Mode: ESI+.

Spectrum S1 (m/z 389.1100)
# over 50%
225.0418
# 15 to 50%
223.0666 [C14H8FN2+], 226.0472, 227.0459, 299.0583 [C17H8F3NO+•]
# up to 15%
167.0576 [C8H9NO3+•], 184.9546, 192.9530, 224.0641, 225.0081, 228.9734, 245.0305, 283.0306, 287.0123, 292.0382, 300.0651, 301.0604, 345.2426, 355.0678, 364.1642
Best ion formula, uncertain: C20H16F3N2O3+. Estimated probability 0.76. Retention time: 6.5 min.

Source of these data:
Mass spectrometer: impact
Run type: blank
Data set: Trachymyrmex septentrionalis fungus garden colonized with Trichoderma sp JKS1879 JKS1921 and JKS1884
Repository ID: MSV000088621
